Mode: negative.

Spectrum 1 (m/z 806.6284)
{"mzs": [59.0128,78.9577,96.9681,152.9946,224.0694,255.2320,256.2367,283.2623,284.2692,508.3347], "intensities": [4,38,5,34,5,56,5,100,10,5], "annotation": ["C2H3O2-","O3P-","H2O4P-","","C14H10NO2-","C16H31O2-","","C18H35O2-","","C25H51NO7P-"]}
Assignment: Probably PC O-35:0, C43H88NO7P, as [M+HCOO]-.

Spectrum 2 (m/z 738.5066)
{"mzs": [59.0126,78.9578,96.9681,115.0390,116.9273,140.0106,143.0452,152.9949,168.0403,196.0384,241.0116,255.2322,283.2619,303.2318], "intensities": [18,100,9,8,24,10,8,38,11,9,12,13,27,9], "annotation": ["C2H3O2-","O3P-","H2O4P-","C5H7O3-","","C2H7NO4P-","","","","","","C16H31O2-","C18H35O2-","C20H31O2-"]}
Assignment: Probably PE 36:4, C41H74NO8P, as [M-H]-.

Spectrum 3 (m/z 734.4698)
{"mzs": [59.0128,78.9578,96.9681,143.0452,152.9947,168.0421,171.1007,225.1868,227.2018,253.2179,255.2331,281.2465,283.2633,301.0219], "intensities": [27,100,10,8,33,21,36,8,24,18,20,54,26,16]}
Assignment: No confident formula. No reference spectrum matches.

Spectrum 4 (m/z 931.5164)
{"mzs": [78.9577,87.0074,96.9681,116.9271,140.0106,152.9948,196.0382,241.0123,267.2682,281.2459,283.2623,301.0331,411.3061,464.3188], "intensities": [100,10,13,21,11,45,20,21,10,41,43,10,72,16], "annotation": ["O3P-","C3H3O3-","H2O4P-","","C6H4O4-•","","","","C18H35O-","C18H33O2-","C18H35O2-","C15H9O7-","",""]}
Assignment: A weak lead: PI 38:5;O3, C47H81O16P, [M-H]-. A better scan would help confirm this.

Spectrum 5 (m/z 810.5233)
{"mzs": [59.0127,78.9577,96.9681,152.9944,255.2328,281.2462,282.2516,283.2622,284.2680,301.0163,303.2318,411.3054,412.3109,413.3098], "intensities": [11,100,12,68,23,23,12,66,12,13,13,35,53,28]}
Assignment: No confident formula. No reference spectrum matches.

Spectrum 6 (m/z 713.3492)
{"mzs": [78.9576,87.0439,96.9682,128.0346,131.0335,149.0596,152.9944,241.0112,267.1697,279.2319,281.2464,283.2619,284.2680,301.0275], "intensities": [71,29,14,9,46,21,37,28,8,8,8,100,13,7], "annotation": ["O3P-","C4H7O2-","H2O4P-","","C5H7O4-","C9H9O2-","","C6H10O8P-","","C18H31O2-","C18H33O2-","C18H35O2-","",""]}
Assignment: A weak lead: PI 23:1;O2, C32H59O15P, [M-H]-.

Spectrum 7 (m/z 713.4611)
{"mzs": [59.0127,78.9576,87.0439,96.9681,131.0334,149.0597,152.9946,241.0104,255.2322,279.2319,281.2514,283.2621,284.2680,301.0219], "intensities": [8,63,20,9,47,22,34,20,12,8,8,100,11,10], "annotation": ["C2H3O2-","","C4H7O2-","","C5H7O4-","C9H9O2-","","","C16H31O2-","C18H31O2-","","C18H35O2-","",""]}
Assignment: Ion formula probably C42H65O9-.

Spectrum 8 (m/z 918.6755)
{"mzs": [78.9577,87.0075,152.9946,224.0699,283.2623,284.2681,290.0883,395.3111,396.3165,411.3069,508.3360], "intensities": [24,11,13,8,100,9,4,74,17,5,15], "annotation": ["O3P-","C3H3O3-","","C14H10NO2-","C18H35O2-","","","","","C24H43O5-","C25H51NO7P-"]}
Assignment: Ion formula probably C50H97NO11P-.

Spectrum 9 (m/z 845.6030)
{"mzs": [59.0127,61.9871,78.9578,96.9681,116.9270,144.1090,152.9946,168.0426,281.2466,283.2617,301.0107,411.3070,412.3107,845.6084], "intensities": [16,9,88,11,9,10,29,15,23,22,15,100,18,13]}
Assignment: No confident formula. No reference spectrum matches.

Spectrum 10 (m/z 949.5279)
{"mzs": [78.9577,96.9681,116.9270,134.0457,152.9946,158.9251,241.0118,255.2322,283.2625,284.2680,285.2689,339.0774,408.0125,411.3072], "intensities": [100,16,7,6,22,7,14,7,34,18,5,6,5,10], "annotation": ["O3P-","H2O4P-","","","","","","C16H31O2-","C18H35O2-","","","C19H16O4P-","","C24H43O5-"]}
Assignment: Ion formula probably C47H82O17P-. The call may need more than this one scan.

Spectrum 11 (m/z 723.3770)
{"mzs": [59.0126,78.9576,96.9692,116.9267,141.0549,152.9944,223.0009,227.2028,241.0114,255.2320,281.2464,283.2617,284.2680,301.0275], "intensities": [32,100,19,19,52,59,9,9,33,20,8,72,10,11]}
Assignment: No confident formula. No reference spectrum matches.

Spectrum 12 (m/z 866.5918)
{"mzs": [74.0235,78.9578,83.0494,96.9589,96.9681,116.9270,152.9940,241.0116,255.2331,281.2468,283.2622,301.0107,303.2318,343.2102], "intensities": [17,100,21,17,18,16,39,16,31,50,21,19,46,15], "annotation": ["C2H4NO2-","O3P-","C5H7O-","","H2O4P-","","","","","C18H33O2-","C18H35O2-","","C20H31O2-","C18H31O6-"]}
Assignment: Ion formula probably C48H85NO10P-.

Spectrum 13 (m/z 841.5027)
{"mzs": [59.0127,78.9577,149.0598,152.9948,168.0424,255.2320,256.2375,279.2313,281.2464,283.2622,303.2322,304.2370,411.3062,412.3121], "intensities": [44,40,8,15,10,66,15,32,12,8,57,16,100,15], "annotation": ["C2H3O2-","O3P-","C9H9O2-","","","C16H31O2-","","C18H31O2-","C18H33O2-","C18H35O2-","C20H31O2-","","C22H44NaO5-",""]}
Assignment: Ion formula probably C46H75NaO10P-.

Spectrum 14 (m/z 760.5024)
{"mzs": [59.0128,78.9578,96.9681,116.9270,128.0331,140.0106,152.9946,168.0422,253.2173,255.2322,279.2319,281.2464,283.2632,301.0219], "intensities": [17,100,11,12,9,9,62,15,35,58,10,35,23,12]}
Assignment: No confident formula. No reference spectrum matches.

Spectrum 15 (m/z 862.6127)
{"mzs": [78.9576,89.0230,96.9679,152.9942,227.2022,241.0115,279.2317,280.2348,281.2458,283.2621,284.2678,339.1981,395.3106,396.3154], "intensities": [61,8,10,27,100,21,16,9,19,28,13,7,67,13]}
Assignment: No confident formula. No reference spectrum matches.

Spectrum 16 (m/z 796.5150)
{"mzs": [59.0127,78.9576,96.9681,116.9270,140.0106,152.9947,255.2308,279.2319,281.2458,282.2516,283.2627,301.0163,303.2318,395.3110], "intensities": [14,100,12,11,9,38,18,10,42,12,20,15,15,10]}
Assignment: No confident formula. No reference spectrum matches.

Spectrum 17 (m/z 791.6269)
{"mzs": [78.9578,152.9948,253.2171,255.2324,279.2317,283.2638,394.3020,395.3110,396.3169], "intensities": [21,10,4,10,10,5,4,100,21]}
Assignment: Ion formula probably C43H88N2O8P-.

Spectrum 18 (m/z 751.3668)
{"mzs": [59.0127,78.9579,96.9686,109.0648,152.9949,153.0535,168.0426,196.1327,227.1995,241.0117,255.2310,281.2466,283.2628,284.2680], "intensities": [12,100,16,77,45,13,14,14,61,36,24,22,82,14], "annotation": ["C2H3O2-","O3P-","H2O4P-","C7H9O-","","","","","C14H27O2-","","C16H31O2-","C18H33O2-","C18H35O2-",""]}
Assignment: Ion formula probably C35H60O15P-.

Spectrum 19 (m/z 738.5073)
{"mzs": [59.0126,78.9578,96.9681,116.9271,140.0106,152.9946,196.0384,241.0125,255.2327,257.2267,283.2625,301.0163,303.2318,319.2282], "intensities": [20,100,9,22,11,33,9,17,16,9,30,11,11,11], "annotation": ["C2H3O2-","O3P-","H2O4P-","","C2H7NO4P-","","","","","C19H29-","C18H35O2-","","C20H31O2-","C23H29N-•"]}
Assignment: Probably PE 36:4, C41H74NO8P, as [M-H]-.

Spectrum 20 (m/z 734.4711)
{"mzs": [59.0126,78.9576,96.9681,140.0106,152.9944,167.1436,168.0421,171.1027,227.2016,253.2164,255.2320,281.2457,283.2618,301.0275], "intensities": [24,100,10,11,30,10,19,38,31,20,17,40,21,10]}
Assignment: No confident formula. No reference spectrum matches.

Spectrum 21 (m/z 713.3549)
{"mzs": [78.9578,87.0441,96.9681,131.0336,149.0600,152.9949,241.0119,283.2626,284.2682], "intensities": [21,8,4,17,11,10,8,100,9], "annotation": ["O3P-","C4H7O2-","H2O4P-","C5H7O4-","C9H9O2-","","","C18H35O2-",""]}
Assignment: A weak lead: PI 23:1;O2, C32H59O15P, [M-H]-.

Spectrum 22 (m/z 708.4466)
{"mzs": [59.0126,78.9577,83.0494,96.9691,116.9270,128.0331,143.0452,152.9944,168.0426,171.1027,227.2028,255.2320,283.2628,301.0051], "intensities": [25,78,12,7,10,8,10,40,16,100,10,69,16,7], "annotation": ["C2H3O2-","O3P-","C5H7O-","H2O4P-","","","","","C4H11NO4P-","","","C16H31O2-","C18H35O2-",""]}
Assignment: Ion formula probably C35H67NO11P-.

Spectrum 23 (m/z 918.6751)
{"mzs": [78.9578,87.0076,152.9946,224.0696,283.2623,284.2675,290.0878,395.3110,396.3178,411.3041,508.3365], "intensities": [25,12,18,8,100,10,5,74,13,6,16], "annotation": ["O3P-","C3H3O3-","","C14H10NO2-","C18H35O2-","","","","","C31H39-","C25H51NO7P-"]}
Assignment: Ion formula probably C50H97NO11P-.

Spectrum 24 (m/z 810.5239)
{"mzs": [59.0126,78.9576,96.9681,152.9943,241.0116,255.2325,281.2459,283.2620,284.2679,303.2318,395.3110,411.3053,412.3094,413.3096], "intensities": [15,100,9,69,9,19,24,74,16,10,11,33,51,26], "annotation": ["C2H3O2-","O3P-","H2O4P-","","","","C18H33O2-","C18H35O2-","","C20H31O2-","","","",""]}
Assignment: A weak lead: PE 38:5, C43H76NO8P, [M+HCOO]-. Another ion of the same compound would help confirm this.

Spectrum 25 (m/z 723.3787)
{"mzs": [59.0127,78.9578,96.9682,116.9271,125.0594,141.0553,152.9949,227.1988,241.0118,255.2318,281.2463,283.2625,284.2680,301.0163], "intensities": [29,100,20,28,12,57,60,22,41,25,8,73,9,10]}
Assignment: No confident formula. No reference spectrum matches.

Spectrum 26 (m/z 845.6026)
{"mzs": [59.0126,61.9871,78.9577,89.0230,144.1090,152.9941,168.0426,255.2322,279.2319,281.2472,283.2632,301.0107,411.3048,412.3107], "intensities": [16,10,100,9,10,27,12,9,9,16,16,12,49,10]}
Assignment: No confident formula. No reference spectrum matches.

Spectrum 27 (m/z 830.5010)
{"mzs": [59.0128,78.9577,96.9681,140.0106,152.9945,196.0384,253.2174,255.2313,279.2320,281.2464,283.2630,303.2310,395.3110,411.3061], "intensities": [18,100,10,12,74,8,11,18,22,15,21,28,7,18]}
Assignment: No confident formula. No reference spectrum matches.

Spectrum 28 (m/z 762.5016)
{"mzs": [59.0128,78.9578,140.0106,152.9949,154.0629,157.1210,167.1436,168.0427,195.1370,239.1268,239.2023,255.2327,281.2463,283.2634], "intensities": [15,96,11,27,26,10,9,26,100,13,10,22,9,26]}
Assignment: No confident formula. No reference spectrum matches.

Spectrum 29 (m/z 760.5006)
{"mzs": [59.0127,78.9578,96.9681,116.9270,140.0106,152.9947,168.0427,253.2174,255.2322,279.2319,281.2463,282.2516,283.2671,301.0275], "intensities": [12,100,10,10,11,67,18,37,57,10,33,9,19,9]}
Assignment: No confident formula. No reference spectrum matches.

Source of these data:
Species named by the depositors: Rattus norvegicus
MS platform: Thermo Q Exactive HF-X Orbitrap
Preparation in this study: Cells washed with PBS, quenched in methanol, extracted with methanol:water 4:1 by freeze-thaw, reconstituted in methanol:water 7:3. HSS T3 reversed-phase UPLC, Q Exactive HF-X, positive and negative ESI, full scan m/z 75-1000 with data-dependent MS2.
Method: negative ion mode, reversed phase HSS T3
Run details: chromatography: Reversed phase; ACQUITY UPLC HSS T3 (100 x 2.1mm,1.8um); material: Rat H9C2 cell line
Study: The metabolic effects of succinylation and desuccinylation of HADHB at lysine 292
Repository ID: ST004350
